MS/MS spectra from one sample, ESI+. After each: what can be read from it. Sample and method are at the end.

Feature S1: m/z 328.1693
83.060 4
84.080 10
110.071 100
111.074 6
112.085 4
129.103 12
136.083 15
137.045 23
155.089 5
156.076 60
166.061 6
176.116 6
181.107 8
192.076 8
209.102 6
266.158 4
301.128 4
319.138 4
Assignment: Low-mass fragments fit 110.071 C5H8N3+, 84.080 C5H10N+. Often a marker: 110.071 (histidine immonium); isomers are possible. No formula scored well. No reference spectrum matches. Eluted at 0.5 min.

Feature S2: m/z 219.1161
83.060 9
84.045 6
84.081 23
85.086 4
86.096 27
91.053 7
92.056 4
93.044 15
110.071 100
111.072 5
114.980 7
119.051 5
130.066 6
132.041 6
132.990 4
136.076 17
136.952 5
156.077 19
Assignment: Low-mass fragments fit 86.096 C5H12N+, 84.081 C5H10N+, 83.060 C4H7N2+. Often a marker: 86.096 (leucine or isoleucine immonium), 84.081 (lysine or pipecolate immonium); isomers are possible. No formula scored well. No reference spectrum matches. Eluted at 0.5 min.

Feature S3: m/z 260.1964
84.044 13 C4H6NO+
84.081 100 C5H10N+
85.085 5
86.096 30 C5H12N+
87.099 3
91.055 3
110.071 21 C5H8N3+
129.102 5
130.049 47 C5H8NO3+
130.086 11 C6H12NO2+
132.102 22 C6H14NO2+
136.077 6
147.076 15 C5H11N2O3+
147.111 5 C6H15N2O2+
187.104 4
197.165 3
226.144 3
243.169 4 C12H23N2O3+ (loss of NH3)
Assignment: Likely H-Lys-Leu-OH, CC(C)CC(NC(=O)C(N)CCCCN)C(=O)O or a close isomer (C12H25N3O3, [M+H]+). Class: Carboxylic acids and derivatives. Estimated probability 0.72. Eluted at 0.6 min.
Structure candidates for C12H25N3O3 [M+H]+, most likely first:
Lysyl-Isoleucine, CCC(C)C(NC(=O)C(N)CCCCN)C(=O)O: 0.09
isoleucyl-lysine, CCC(C)C(N)C(=O)NC(CCCCN)C(=O)O: 0.05
H-Lys-Leu-OH, CC(C)CC(NC(=O)C(N)CCCCN)C(=O)O: 0.05
6-amino-2-(2-aminohexanoylamino)hexanoic acid, CCCCC(N)C(=O)NC(CCCCN)C(=O)O: 0.03
not listed: 0.78

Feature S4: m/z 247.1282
72.082 5
84.045 18 C4H6NO+
84.081 19 C5H10N+
86.097 24
95.024 5 C4H3N2O+
96.007 11 C4H2NO2+
100.075 4
102.055 4
110.073 4
113.034 100 C4H5N2O2+
114.038 6
118.087 7
136.076 8 C8H10NO+
183.113 7
Assignment: Best ion formula, uncertain: C10H19N2O5+. Estimated probability 0.53. Eluted at 0.6 min.

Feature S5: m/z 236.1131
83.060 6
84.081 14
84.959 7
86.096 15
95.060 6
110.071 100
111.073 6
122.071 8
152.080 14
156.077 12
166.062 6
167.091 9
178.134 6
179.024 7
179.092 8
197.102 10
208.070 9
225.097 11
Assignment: Best ion formula, uncertain: C9H18NO6+. This scan alone may not settle the call. Some main peaks are unassigned, so the spectrum may be mixed. Eluted at 0.7 min.

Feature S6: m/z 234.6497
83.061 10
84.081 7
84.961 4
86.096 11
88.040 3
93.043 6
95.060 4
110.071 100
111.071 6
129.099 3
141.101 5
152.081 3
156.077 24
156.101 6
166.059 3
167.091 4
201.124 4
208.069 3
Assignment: No formula scored well. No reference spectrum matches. Eluted at 0.8 min.

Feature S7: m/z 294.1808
84.081 100 C5H10N+
85.040 8 C3H5N2O+
87.055 6 C3H7N2O+
107.049 18 C7H7O+
110.071 11 C5H8N3+
120.081 16
123.044 14 C7H7O2+
129.102 14
130.086 9 C6H12NO2+
136.075 28 C8H10NO+
146.061 6
147.043 6 C9H7O2+
165.055 10
188.071 8
191.081 5 C10H11N2O2+
198.052 12
207.018 7
216.066 19
Assignment: Tentatively Lysylphenylalanine, NCCCCC(N)C(=O)NC(Cc1ccccc1)C(=O)O or a related isomer (C15H23N3O3, [M+H]+). Class: Carboxylic acids and derivatives. Estimated probability 0.55. Eluted at 1.0 min.
Structure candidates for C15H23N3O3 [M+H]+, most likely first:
Lysylphenylalanine, NCCCCC(N)C(=O)NC(Cc1ccccc1)C(=O)O: 0.55
phenylalanyllysine, NCCCCC(NC(=O)C(N)Cc1ccccc1)C(=O)O: 0.06
not listed: 0.39

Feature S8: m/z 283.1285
74.061 9 C3H8NO+
84.082 10
86.094 7
110.033 4
110.069 8
119.048 9 C8H7O+
123.043 15 C7H7O2+
129.101 14
130.086 6 C6H12NO2+
135.029 11
136.076 44 C8H10NO+
137.079 6
147.043 5 C9H7O2+
152.056 100
153.041 14 C7H7NO3+•
153.059 8
165.054 24 C9H9O3+
182.082 15 C12H10N2+•
Assignment: Best ion formula, uncertain: C13H19N2O5+. Estimated probability 0.69. Eluted at 1.1 min.
Structure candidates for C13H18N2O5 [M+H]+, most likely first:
Thr-Tyr, CC(O)C(N)C(=O)NC(Cc1ccc(O)cc1)C(=O)O: 0.22
not listed: 0.78

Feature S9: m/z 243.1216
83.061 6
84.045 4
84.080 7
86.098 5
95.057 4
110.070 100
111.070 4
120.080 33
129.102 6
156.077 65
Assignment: Low-mass fragments fit 110.070 C5H8N3+, 84.080 C5H10N+. Often a marker: 110.070 (histidine immonium); isomers are possible. No formula scored well. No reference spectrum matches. Eluted at 1.2 min.

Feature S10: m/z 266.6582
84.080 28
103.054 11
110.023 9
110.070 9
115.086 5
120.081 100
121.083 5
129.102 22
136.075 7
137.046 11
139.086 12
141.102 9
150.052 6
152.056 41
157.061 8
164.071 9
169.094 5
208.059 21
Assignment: No formula scored well. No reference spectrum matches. Eluted at 1.3 min.

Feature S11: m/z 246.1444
84.043 5 C4H6NO+
84.082 8
85.039 7 C3H5N2O+
86.096 19 C5H12N+
87.055 11 C3H7N2O+
98.023 13 C4H4NO2+
110.023 57 C5H4NO2+
110.072 3
113.107 57 C6H13N2+
114.112 4
124.039 13 C6H6NO2+
138.091 3
141.102 100 C7H13N2O+
142.104 5
155.118 9
166.086 41 C9H12NO2+ (loss of CH8N2O2)
187.106 10 C8H15N2O3+ (loss of C2H5NO)
212.090 8
Assignment: Tentatively Asn-Leu, CC(C)CC(NC(=O)C(N)CC(N)=O)C(=O)O or a related isomer (C10H19N3O4, [M+H]+). Estimated probability 0.65. Eluted at 1.4 min.
Structure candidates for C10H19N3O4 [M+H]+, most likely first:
Asn-Leu, CC(C)CC(NC(=O)C(N)CC(N)=O)C(=O)O: 0.65
Asparaginyl-Isoleucine, CCC(C)C(NC(=O)C(N)CC(N)=O)C(=O)O: 0.04
not listed: 0.31

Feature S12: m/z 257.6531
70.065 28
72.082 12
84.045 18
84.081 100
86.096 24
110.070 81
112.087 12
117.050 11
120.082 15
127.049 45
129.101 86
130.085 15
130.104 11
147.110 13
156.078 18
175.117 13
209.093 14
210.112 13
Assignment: No formula scored well. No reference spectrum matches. Eluted at 3.2 min.

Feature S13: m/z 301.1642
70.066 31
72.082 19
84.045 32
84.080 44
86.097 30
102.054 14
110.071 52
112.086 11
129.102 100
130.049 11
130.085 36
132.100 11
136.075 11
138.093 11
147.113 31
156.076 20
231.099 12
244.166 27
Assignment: Low-mass fragments fit 136.075 C8H10NO+, 112.086 C5H10N3+, 102.054 C4H8NO2+, 84.080 C5H10N+, 84.045 C4H6NO+. Often a marker: 84.080 (lysine or pipecolate immonium), 84.045 (glutamate or glutamine fragment); isomers are possible. No formula scored well. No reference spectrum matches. Eluted at 3.2 min.

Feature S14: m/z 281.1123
70.065 16 C4H8N+
84.044 11 C4H6NO+
84.081 37 C5H10N+
86.096 11 C5H12N+
103.053 8 C8H7+
110.070 19
112.087 8
116.070 7 C5H10NO2+
120.080 100
121.083 7
129.101 37
130.086 8 C6H12NO2+
136.076 9 C8H10NO+
156.077 8
166.088 11
175.085 8
181.095 7
200.070 7 C12H10NO2+ (loss of CH7NO3)
Assignment: Likely Asp-Phe, NC(CC(=O)O)C(=O)NC(Cc1ccccc1)C(=O)O or a close isomer (C13H16N2O5, [M+H]+). Class: Carboxylic acids and derivatives. Estimated probability 0.82. Eluted at 3.2 min.
Structure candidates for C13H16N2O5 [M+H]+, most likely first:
Asp-Phe, NC(CC(=O)O)C(=O)NC(Cc1ccccc1)C(=O)O: 0.82
not listed: 0.18

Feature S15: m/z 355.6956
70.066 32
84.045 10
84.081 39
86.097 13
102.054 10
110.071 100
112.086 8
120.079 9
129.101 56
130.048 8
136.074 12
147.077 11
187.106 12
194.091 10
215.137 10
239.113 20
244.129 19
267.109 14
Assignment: Low-mass fragments fit 112.086 C5H10N3+, 110.071 C5H8N3+, 102.054 C4H8NO2+, 84.081 C5H10N+, 84.045 C4H6NO+, 70.066 C4H8N+. Often a marker: 110.071 (histidine immonium), 84.081 (lysine or pipecolate immonium), 70.066 (proline immonium); isomers are possible. No formula scored well. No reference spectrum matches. Eluted at 3.2 min.

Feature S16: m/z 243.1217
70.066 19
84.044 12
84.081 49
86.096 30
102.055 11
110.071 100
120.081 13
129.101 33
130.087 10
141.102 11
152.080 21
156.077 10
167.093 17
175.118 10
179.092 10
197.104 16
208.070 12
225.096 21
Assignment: Low-mass fragments fit 141.102 C7H13N2O+, 86.096 C5H12N+, 84.081 C5H10N+, 84.044 C4H6NO+. Often a marker: 86.096 (leucine or isoleucine immonium), 84.081 (lysine or pipecolate immonium); isomers are possible. No formula scored well. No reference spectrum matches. Eluted at 3.2 min.

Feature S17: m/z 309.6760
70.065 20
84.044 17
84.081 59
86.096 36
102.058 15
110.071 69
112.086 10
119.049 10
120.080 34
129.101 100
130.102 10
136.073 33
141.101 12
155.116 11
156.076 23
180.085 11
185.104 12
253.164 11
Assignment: Low-mass fragments fit 86.096 C5H12N+, 84.081 C5H10N+, 84.044 C4H6NO+, 70.065 C4H8N+. Often a marker: 86.096 (leucine or isoleucine immonium), 84.081 (lysine or pipecolate immonium), 84.044 (glutamate or glutamine fragment); isomers are possible. No formula scored well. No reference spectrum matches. Eluted at 3.3 min.

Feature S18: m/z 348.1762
70.066 21 C4H8N+
84.044 36 C4H6NO+
84.081 42 C5H10N+
86.097 38
102.055 28 C4H8NO2+
110.071 41 C5H8N3+
120.080 22
126.054 74 C6H8NO2+
129.064 22 C5H9N2O2+
129.102 66
132.101 36 C6H14NO2+
136.076 25 C8H10NO+
144.065 54 C6H10NO3+
154.049 39 C7H8NO3+
171.077 52 C7H11N2O3+
189.086 100 C7H13N2O4+
197.128 33 C10H17N2O2+
217.081 21 C8H13N2O5+
Assignment: Tentatively Ser-Glu-Ile, CCC(C)C(NC(=O)C(CCC(=O)O)NC(=O)C(N)CO)C(=O)O or a related isomer (C14H25N3O7, [M+H]+). Estimated probability 0.51. Eluted at 3.3 min.
Structure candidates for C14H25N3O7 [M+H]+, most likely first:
Ser-Glu-Leu, CC(C)CC(NC(=O)C(CCC(=O)O)NC(=O)C(N)CO)C(=O)O: 0.12
Ser-Glu-Ile, CCC(C)C(NC(=O)C(CCC(=O)O)NC(=O)C(N)CO)C(=O)O: 0.10
not listed: 0.78

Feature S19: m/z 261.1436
70.066 16
72.081 15 C4H10N+
84.045 56 C4H6NO+
84.080 72 C5H10N+
86.096 100 C5H12N+
103.054 12 C8H7+
110.070 92
112.082 14
120.080 47
129.102 53
130.084 18
132.102 56 C6H14NO2+
136.075 31 C8H10NO+
141.105 14
143.118 41
156.077 29
175.117 16
189.121 23
Assignment: Likely gamma-Glutamylleucine, CC(C)CC(NC(=O)CCC(N)C(=O)O)C(=O)O or a close isomer (C11H20N2O5, [M+H]+). Class: Carboxylic acids and derivatives. Estimated probability 0.74. Eluted at 3.3 min.
Structure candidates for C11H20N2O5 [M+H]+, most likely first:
gamma-Glutamylleucine, CC(C)CC(NC(=O)CCC(N)C(=O)O)C(=O)O: 0.42
gamma-Glu-Ile, CCC(C)C(NC(=O)CCC(N)C(=O)O)C(=O)O: 0.11
not listed: 0.47

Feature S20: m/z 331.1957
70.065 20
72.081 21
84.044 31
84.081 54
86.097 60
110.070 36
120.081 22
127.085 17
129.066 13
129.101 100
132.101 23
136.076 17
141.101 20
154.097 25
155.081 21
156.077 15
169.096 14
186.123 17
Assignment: Low-mass fragments fit 155.081 C7H11N2O2+, 154.097 C7H12N3O+, 136.076 C8H10NO+, 132.101 C6H14NO2+, 129.066 C5H9N2O2+, 110.070 C5H8N3+, 86.097 C5H12N+, 84.044 C4H6NO+, 72.081 C4H10N+, 70.065 C4H8N+. Often a marker: 136.076 (tyrosine immonium), 110.070 (histidine immonium), 86.097 (leucine or isoleucine immonium); isomers are possible. No formula scored well. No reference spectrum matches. Eluted at 3.3 min.

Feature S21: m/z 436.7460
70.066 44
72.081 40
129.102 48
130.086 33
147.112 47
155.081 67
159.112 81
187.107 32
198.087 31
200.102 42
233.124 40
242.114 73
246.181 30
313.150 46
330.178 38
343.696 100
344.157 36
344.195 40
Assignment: Low-mass fragments fit 159.112 C7H15N2O2+, 147.112 C6H15N2O2+, 72.081 C4H10N+, 70.066 C4H8N+. Often a marker: 70.066 (proline immonium); isomers are possible. No formula scored well. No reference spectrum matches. Eluted at 3.3 min.

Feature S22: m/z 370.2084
84.045 12 C4H6NO+
84.081 29 C5H10N+
86.096 21 C5H12N+
102.055 12 C4H8NO2+
110.071 100 C5H8N3+
120.081 48
129.102 58
130.049 23 C5H8NO3+
130.087 15 C6H12NO2+
136.075 15 C8H10NO+
147.111 15 C6H15N2O2+
156.077 19 C6H10N3O2+
166.086 31 C9H12NO2+
175.071 24 C6H11N2O4+
209.140 13
223.156 24
251.151 13 C14H21NO3+•
348.168 11
Assignment: Ion C16H28N5O5+, likely [M+H]+ of C16H27N5O5; structure open. Estimated probability 0.86. Eluted at 3.4 min.

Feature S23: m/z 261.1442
84.045 56 C4H6NO+
84.081 25 C5H10N+
86.097 100 C5H12N+
102.053 7
110.071 25
120.080 14
129.102 21
130.049 8 C5H8NO3+
132.101 16 C6H14NO2+
136.074 9 C8H10NO+
142.051 12
150.058 8
152.106 6 C9H14NO+
156.074 6
159.090 7
169.086 6
198.111 17 C10H16NO3+ (loss of CH5NO2)
244.118 6 C11H18NO5+ (loss of NH3)
Assignment: Likely gamma-Glutamylleucine, CC(C)CC(NC(=O)CCC(N)C(=O)O)C(=O)O or a close isomer (C11H20N2O5, [M+H]+). Class: Carboxylic acids and derivatives. Estimated probability 0.77. Eluted at 3.4 min.
Structure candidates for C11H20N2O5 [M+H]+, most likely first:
gamma-Glutamylleucine, CC(C)CC(NC(=O)CCC(N)C(=O)O)C(=O)O: 0.43
gamma-Glu-Ile, CCC(C)C(NC(=O)CCC(N)C(=O)O)C(=O)O: 0.11
not listed: 0.46

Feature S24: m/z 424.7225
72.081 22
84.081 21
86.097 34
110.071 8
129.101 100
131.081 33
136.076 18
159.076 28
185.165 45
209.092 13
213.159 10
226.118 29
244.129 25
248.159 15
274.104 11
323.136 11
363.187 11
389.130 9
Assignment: Low-mass fragments fit 136.076 C8H10NO+, 131.081 C5H11N2O2+, 110.071 C5H8N3+, 86.097 C5H12N+, 84.081 C5H10N+. Often a marker: 136.076 (tyrosine immonium), 86.097 (leucine or isoleucine immonium), 84.081 (lysine or pipecolate immonium); isomers are possible. No formula scored well. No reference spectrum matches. Eluted at 3.4 min.

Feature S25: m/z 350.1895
70.066 39 C4H8N+
72.081 23 C4H10N+
84.043 26 C4H6NO+
84.081 45 C5H10N+
86.096 43 C5H12N+
102.055 18 C4H8NO2+
110.071 75 C5H8N3+
112.086 32 C5H10N3+
120.081 66
129.101 100
136.074 55 C8H10NO+
157.107 20
171.075 23 C7H11N2O3+
173.129 47
211.154 27
228.181 28
256.176 19
299.218 29
Assignment: Best ion formula, uncertain: C14H28N3O7+. Another ion of the same compound would help confirm this. Estimated probability 0.61. Eluted at 3.4 min.

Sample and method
Organism or sample type: Rattus norvegicus
Acquired on: impact
Run details: material: cecal content; method: C18 reversed-phase UHPLC, positive mode, Bruker maXis Impact
MassIVE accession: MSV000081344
